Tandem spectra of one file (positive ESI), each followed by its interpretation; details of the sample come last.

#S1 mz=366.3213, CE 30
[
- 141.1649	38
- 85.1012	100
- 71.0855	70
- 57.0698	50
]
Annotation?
Ion formula probably C19H44NO5+. Confidence 0.66. The spectrum may be mixed. RT 161 s.
Peak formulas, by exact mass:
57.0698: C4H9+
71.0855: C5H11+
85.1012: C6H13+

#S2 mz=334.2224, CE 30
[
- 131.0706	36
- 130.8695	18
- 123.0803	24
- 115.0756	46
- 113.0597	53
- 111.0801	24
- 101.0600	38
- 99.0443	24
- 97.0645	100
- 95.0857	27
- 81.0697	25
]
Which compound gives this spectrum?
C16H32NO6+; most likely C16H28O6 as [M+NH4]+. No structure assigned. Confidence 0.75. The spectrum may be mixed. RT 161 s.
Peak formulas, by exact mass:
81.0697: C6H9+
95.0857: C7H11+
97.0645: C6H9O+
99.0443: C5H7O2+
101.0600: C5H9O2+
111.0801: C7H11O+
113.0597: C6H9O2+
115.0756: C6H11O2+
123.0803: C8H11O+
131.0706: C6H11O3+

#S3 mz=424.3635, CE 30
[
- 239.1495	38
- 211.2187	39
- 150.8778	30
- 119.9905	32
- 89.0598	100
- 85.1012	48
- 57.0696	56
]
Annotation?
Tentatively Laureth-5, CCCCCCCCCCCCOCCOCCOCCOCCOCCO or a related isomer (C22H46O6, [M+NH4]+). Confidence 0.65. The spectrum may be mixed. RT 160 s.
Peak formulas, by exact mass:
57.0696: C4H9+
85.1012: C6H13+
239.1495: C10H23O6+
Possible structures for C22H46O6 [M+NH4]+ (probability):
Laureth-5, CCCCCCCCCCCCOCCOCCOCCOCCOCCO (65%)
something else (35%)

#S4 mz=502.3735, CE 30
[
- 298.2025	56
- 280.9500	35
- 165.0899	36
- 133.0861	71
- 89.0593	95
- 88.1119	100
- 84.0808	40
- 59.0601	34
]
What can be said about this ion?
Ion formula C27H52NO7+; adduct and structure open. A better scan would help confirm this. Confidence 0.97. The spectrum may be mixed. RT 160 s.
Peak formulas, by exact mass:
165.0899: C10H13O2+

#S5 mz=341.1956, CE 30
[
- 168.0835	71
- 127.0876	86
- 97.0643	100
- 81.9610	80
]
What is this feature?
Ion formula probably C18H29O6+. A better scan would help confirm this. The spectrum may be mixed. RT 161 s.

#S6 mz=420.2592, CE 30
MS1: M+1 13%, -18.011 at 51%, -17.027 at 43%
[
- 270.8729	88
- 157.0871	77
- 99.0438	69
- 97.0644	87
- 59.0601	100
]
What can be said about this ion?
Ion formula probably C20H38NO8+. A better scan would help confirm this. RT 161 s.

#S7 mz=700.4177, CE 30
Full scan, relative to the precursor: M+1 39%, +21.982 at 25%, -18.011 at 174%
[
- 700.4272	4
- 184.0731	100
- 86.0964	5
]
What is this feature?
Ion formula probably C36H63NO10P+. Another ion of the same compound would help confirm this. Confidence 0.60. RT 162 s.
Peak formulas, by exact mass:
86.0964: C5H12N+
184.0731: C5H15NO4P+

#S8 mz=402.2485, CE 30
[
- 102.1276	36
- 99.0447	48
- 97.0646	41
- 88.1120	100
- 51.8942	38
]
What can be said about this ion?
Ion formula probably C20H36NO7+. A better scan would help confirm this. Confidence 0.80. The spectrum may be mixed. RT 161 s.
Peak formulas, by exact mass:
88.1120: C5H14N+
97.0646: C6H9O+
99.0447: C5H7O2+
102.1276: C6H16N+

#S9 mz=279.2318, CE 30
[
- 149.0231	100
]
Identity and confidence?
Ion formula C18H31O2+; adduct and structure open. A better scan would help confirm this. Much of the strong signal is not assigned to this ion. The spectrum may be mixed. RT 160 s.

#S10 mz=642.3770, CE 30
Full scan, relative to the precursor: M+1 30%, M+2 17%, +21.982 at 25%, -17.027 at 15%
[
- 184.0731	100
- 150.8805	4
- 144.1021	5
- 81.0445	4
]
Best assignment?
Ion formula probably C33H57NO9P+. A better scan would help confirm this. Confidence 0.71. RT 161 s.
Peak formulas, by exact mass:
144.1021: C7H14NO2+
184.0731: C5H15NO4P+

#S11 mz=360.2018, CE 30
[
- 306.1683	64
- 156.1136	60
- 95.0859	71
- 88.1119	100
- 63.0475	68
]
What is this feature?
Ion formula probably C17H30NO7+. Another ion of the same compound would help confirm this. Confidence 0.89. The spectrum may be mixed. RT 160 s.
Peak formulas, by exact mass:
88.1119: C5H14N+
95.0859: C7H11+

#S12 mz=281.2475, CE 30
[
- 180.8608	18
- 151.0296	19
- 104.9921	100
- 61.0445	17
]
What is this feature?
Ion formula probably C18H33O2+. A better scan would help confirm this. Much of the strong signal is not assigned to this ion. The spectrum may be mixed. RT 162 s.

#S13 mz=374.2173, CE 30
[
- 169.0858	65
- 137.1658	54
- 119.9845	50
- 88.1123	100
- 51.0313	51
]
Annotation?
Ion formula probably C18H32NO7+. A better scan would help confirm this. Confidence 0.86. The spectrum may be mixed. RT 160 s.
Peak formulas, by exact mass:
88.1123: C5H14N+
169.0858: C9H13O3+

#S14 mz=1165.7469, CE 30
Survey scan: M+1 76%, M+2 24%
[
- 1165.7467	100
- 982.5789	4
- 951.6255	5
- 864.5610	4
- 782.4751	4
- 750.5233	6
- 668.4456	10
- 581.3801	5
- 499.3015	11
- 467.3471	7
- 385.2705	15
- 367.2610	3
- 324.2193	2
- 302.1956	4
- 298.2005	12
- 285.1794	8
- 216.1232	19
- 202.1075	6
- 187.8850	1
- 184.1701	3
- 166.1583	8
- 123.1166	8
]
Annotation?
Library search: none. No formula scored well. Fragments with one fitting formula: 166.1583 C11H20N+, 123.1166 C9H15+. RT 162 s.

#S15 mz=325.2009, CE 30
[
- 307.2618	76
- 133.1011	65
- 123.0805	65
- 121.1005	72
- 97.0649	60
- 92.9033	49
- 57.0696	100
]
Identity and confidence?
Ion formula C18H29O5+; adduct and structure open. A better scan would help confirm this. Confidence 0.95. The spectrum may be mixed. RT 160 s.
Peak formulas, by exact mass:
57.0696: C4H9+
97.0649: C6H9O+
121.1005: C9H13+
123.0805: C8H11O+
133.1011: C10H13+

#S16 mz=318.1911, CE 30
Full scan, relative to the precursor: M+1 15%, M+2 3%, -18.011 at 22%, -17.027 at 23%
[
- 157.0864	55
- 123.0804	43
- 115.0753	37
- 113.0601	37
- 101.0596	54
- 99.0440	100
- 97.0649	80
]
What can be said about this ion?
Ion formula probably C15H28NO6+. Confidence 0.87. RT 162 s.
Peak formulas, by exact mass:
97.0649: C6H9O+
99.0440: C5H7O2+
101.0596: C5H9O2+
113.0601: C6H9O2+
115.0753: C6H11O2+
123.0804: C8H11O+
157.0864: C8H13O3+

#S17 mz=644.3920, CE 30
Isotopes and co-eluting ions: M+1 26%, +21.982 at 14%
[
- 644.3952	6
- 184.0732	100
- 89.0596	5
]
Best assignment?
Ion formula probably C33H59NO9P+. Another ion of the same compound would help confirm this. Confidence 0.85. RT 161 s.
Peak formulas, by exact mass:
184.0732: C5H15NO4P+
644.3952: C33H59NO9P+ (precursor)

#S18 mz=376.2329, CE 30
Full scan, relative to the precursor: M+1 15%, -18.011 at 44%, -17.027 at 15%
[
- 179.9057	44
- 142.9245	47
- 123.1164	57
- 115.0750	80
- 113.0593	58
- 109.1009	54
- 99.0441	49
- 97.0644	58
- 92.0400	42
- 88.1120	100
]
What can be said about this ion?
Ion formula C18H34NO7+; adduct and structure open. A better scan would help confirm this. Confidence 0.91. RT 161 s.
Peak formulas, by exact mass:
88.1120: C5H14N+
97.0644: C6H9O+
99.0441: C5H7O2+
109.1009: C8H13+
113.0593: C6H9O2+
115.0750: C6H11O2+
123.1164: C9H15+

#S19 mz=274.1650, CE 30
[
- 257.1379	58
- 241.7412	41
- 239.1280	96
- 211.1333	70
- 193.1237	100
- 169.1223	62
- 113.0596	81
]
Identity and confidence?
C13H24NO5+; most likely C13H20O5 as [M+NH4]+. No structure assigned. Confidence 0.94. The spectrum may be mixed. RT 161 s.
Peak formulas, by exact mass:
113.0596: C6H9O2+
169.1223: C10H17O2+
211.1333: C12H19O3+ loss of CH5NO2
239.1280: C13H19O4+ loss of H2O + NH3
257.1379: C13H21O5+ loss of NH3

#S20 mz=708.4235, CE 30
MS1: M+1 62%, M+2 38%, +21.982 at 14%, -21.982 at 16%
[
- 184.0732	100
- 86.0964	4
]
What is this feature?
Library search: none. No formula scored well. RT 160 s.

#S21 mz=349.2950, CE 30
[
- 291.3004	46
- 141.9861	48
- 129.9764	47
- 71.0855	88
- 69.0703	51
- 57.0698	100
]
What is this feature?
Ion formula probably C19H41O5+. Confidence 0.77. The spectrum may be mixed. RT 160 s.
Peak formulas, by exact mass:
57.0698: C4H9+
69.0703: C5H9+
71.0855: C5H11+

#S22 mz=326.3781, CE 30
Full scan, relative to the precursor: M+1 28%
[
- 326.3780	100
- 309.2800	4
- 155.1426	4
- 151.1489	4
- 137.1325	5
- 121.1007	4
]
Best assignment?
Ion formula probably C22H48N+. A better scan would help confirm this. RT 162 s.

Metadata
MS platform: Thermo Orbitrap ID-X Tribrid
Sample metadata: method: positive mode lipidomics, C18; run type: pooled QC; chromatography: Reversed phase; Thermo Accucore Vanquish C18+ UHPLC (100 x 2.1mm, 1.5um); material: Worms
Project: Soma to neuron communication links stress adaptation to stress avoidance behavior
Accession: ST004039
